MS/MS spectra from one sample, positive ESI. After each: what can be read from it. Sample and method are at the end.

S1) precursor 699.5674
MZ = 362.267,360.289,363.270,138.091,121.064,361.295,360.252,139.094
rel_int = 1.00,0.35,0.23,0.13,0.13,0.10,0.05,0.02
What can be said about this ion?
Low-mass fragments fit 138.091 C8H12NO+, 121.064 C8H9O+. RT 475 s.

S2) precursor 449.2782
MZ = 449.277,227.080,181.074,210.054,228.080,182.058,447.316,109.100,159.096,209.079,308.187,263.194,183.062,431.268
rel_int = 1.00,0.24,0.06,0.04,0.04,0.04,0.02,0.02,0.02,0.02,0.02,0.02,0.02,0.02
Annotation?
Likely formula C26H38N2O3 ([M+Na]+, ion C26H38N2NaO3+). RT 475 s.
Peaks:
  449.277 precursor
  228.080 C17H10N+
  227.080 C13H11N2O2+
  210.054 C13H8NO2+
  182.058 C10H9NNaO+
  181.074 C10H10N2Na+
  109.100 C8H13+

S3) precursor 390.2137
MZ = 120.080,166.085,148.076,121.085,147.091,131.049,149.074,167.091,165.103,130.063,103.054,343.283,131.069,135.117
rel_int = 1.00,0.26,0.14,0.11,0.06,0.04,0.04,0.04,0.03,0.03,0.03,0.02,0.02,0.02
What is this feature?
Tentative composition C19H28N5O4+. RT 480 s.
Peaks:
  166.085 C9H12NO2+
  148.076 C9H10NO+
  147.091 C9H11N2+
  131.049 C9H7O+
  120.080 C8H10N+

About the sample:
Instrument: maXis
Study design: Crude synthetic mixtures of N-acyl amides, made with fatty acids of different chain lengths and unsaturation, were analysed by LC-MS/MS. The spectra serve as reference standards for reverse metabolomics searches of public datasets. There is no biological comparison.
Run type: standard
Material: synthetic N-acyl amide mixture from C15:1 fatty acid
Method: LC-MS/MS positive mode, maXis Q-ToF
Study: Synthetic mixtures of acyl amides
